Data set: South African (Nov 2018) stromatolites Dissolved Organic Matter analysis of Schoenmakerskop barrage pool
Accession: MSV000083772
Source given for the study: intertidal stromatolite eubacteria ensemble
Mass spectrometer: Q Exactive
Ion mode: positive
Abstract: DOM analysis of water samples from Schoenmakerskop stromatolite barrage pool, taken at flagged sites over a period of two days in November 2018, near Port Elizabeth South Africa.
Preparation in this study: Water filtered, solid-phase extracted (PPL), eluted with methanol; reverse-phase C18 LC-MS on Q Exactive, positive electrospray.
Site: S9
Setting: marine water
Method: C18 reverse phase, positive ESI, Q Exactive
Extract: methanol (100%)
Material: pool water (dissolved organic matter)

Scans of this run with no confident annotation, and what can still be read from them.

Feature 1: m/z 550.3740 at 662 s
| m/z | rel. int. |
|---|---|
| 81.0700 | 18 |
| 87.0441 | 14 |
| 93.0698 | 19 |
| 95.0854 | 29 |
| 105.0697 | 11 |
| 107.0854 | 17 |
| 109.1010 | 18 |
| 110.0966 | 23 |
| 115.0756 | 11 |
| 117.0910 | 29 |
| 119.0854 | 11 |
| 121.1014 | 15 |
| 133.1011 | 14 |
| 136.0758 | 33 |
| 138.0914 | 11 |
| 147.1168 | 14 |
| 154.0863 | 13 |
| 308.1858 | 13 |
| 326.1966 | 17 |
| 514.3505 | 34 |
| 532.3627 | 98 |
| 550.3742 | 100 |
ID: Best ion formula, uncertain: C31H52NO7+.
Peak assignments: 81.0700 = C6H9+; 87.0441 = C4H7O2+; 93.0698 = C7H9+; 95.0854 = C7H11+; 105.0697 = C8H9+; 107.0854 = C8H11+; 109.1010 = C8H13+; 110.0966 = C7H12N+; 115.0756 = C6H11O2+; 117.0910 = C6H13O2+; 119.0854 = C9H11+; 121.1014 = C9H13+; 133.1011 = C10H13+; 136.0758 = C8H10NO+; 138.0914 = C8H12NO+; 147.1168 = C11H15+; 154.0863 = C8H12NO2+; 308.1858 = C17H26NO4+; 326.1966 = C17H28NO5+; 532.3627 = C31H50NO6+ (H2O lost); 550.3742 = C31H52NO7+ (precursor)

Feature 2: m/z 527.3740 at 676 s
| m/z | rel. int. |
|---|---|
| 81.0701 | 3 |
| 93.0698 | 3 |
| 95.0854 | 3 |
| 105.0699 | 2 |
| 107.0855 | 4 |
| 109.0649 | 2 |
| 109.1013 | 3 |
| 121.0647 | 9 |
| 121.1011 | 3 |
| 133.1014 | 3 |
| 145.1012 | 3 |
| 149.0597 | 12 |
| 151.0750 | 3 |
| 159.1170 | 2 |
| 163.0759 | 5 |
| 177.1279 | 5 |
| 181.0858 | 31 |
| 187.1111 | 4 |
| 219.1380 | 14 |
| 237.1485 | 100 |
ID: Best ion formula, uncertain: C33H51O5+.
Peak assignments: 121.0647 = C8H9O+; 149.0597 = C9H9O2+; 163.0759 = C10H11O2+; 177.1279 = C12H17O+; 181.0858 = C10H13O3+; 219.1380 = C14H19O2+; 237.1485 = C14H21O3+

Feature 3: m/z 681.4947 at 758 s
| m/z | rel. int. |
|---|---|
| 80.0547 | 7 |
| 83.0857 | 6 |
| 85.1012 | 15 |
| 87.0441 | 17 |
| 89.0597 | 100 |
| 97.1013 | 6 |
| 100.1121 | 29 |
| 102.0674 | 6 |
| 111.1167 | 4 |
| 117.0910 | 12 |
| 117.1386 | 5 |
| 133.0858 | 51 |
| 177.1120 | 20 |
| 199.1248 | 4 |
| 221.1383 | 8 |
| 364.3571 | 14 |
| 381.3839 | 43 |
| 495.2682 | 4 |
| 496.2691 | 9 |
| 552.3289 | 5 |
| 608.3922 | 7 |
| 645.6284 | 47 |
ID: Small ions: 133.0858 C6H13O3+, 117.0910 C6H13O2+, 100.1121 C6H14N+, 97.1013 C7H13+, 89.0597 C4H9O2+, 87.0441 C4H7O2+, 85.1012 C6H13+, 83.0857 C6H11+. Commonly read as 133.0858 (polyethylene glycol unit), 89.0597 (polyethylene glycol unit), though other structures fit.

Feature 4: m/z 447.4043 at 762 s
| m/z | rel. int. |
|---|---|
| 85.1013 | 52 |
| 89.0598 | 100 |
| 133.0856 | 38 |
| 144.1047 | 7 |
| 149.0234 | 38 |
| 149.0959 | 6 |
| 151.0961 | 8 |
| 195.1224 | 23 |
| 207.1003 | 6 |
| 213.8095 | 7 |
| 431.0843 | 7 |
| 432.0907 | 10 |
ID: Best ion formula, uncertain: C26H55O5+.
Candidates for C26H54O5 [M+H]+, with the chance of each: 2-[2-[2-(2-octadecoxyethoxy)ethoxy]ethoxy]ethanol, CCCCCCCCCCCCCCCCCCOCCOCCOCCOCCO: 0.38; something else: 0.62
Peak assignments: 85.1013 = C6H13+; 149.0959 = C10H13O+; 151.0961 = C6H15O4+; 195.1224 = C8H19O5+

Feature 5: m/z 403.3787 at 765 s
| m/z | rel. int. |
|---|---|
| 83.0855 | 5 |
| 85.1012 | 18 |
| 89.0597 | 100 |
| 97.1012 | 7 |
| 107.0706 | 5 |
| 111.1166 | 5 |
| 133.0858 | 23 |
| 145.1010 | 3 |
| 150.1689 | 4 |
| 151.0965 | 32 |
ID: Tentatively 2-[2-(2-octadecoxyethoxy)ethoxy]ethanol, CCCCCCCCCCCCCCCCCCOCCOCCOCCO or a related isomer (C24H50O4, [M+H]+). Class: Organooxygen compounds.
Candidates for C24H50O4 [M+H]+, with the chance of each: 2-[2-(2-octadecoxyethoxy)ethoxy]ethanol, CCCCCCCCCCCCCCCCCCOCCOCCOCCO: 0.59; CC(C)CCCCCCCCCCCCCCCOCCOCCOCCO (in silico): 0.04; something else: 0.37
Peak assignments: 83.0855 = C6H11+; 85.1012 = C6H13+; 97.1012 = C7H13+; 107.0706 = C4H11O3+; 111.1166 = C8H15+; 151.0965 = C6H15O4+
